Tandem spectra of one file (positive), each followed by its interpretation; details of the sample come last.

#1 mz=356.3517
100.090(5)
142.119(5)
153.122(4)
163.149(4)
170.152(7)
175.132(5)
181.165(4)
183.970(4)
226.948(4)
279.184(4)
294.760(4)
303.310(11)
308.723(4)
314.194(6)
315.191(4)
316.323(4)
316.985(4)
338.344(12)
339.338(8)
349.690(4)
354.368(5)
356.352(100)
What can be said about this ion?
Best ion formula, uncertain: C22H46NO2+. tR 10.3 min.

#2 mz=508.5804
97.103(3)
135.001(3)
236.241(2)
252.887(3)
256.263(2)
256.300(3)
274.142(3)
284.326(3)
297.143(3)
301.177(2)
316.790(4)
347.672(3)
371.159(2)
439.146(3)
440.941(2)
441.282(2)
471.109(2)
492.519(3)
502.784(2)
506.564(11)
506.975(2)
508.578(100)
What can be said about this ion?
Best ion formula, uncertain: C35H74N+. tR 12.2 min.

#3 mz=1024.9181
168.839(6)
226.952(12)
294.937(6)
352.887(6)
430.910(7)
494.566(100) C34H72N+
495.465(6)
495.572(34)
495.651(7)
497.379(8)
500.400(6)
585.428(6)
592.809(6)
720.862(6)
772.737(7) C47H98NO6+
830.878(7)
851.584(6)
968.898(6) C63H118NO5+
980.586(6)
1002.370(6)
1021.917(7)
1024.906(7)
Identity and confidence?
Best ion formula, uncertain: C66H122NO6+. A better scan would help confirm this. tR 11.3 min.

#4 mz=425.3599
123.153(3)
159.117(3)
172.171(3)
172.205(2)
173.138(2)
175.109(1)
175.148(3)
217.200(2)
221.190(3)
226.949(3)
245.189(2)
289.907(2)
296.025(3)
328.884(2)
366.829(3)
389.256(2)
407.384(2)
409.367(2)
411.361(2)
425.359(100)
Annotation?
Best ion formula, uncertain: C24H50NaO4+. Another ion of the same compound would help confirm this. tR 10.5 min.

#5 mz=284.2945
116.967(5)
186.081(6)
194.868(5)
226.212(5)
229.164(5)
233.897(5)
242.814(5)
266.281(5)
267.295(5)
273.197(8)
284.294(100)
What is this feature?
Best ion formula, uncertain: C18H38NO+. A better scan would help confirm this. tR 10.5 min.

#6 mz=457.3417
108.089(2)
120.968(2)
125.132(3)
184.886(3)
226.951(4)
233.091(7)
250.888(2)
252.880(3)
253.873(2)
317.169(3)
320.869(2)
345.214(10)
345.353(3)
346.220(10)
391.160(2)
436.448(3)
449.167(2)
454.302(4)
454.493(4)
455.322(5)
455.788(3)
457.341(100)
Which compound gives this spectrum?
[M+Na]+ of C24H51O4P; best candidate, uncertain: Tris(2-ethylhexyl)phosphate, CCCCC(CC)COP(=O)(OCC(CC)CCCC)OCC(CC)CCCC. tR 11.2 min.

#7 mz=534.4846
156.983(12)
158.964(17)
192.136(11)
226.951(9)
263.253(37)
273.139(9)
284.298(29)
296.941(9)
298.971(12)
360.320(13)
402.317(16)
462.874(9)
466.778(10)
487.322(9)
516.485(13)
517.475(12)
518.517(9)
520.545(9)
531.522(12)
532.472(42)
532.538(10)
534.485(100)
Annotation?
Best ion formula, uncertain: C34H64NO3+. A better scan would help confirm this. tR 12.0 min.

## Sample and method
Organism or sample type: Cyanobacteria
Acquired on: maXis
Preparation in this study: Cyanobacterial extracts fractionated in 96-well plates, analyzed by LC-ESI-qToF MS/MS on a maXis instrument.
Method: LC-ESI-qToF MS/MS, maXis
Data set: Cyanobacteria
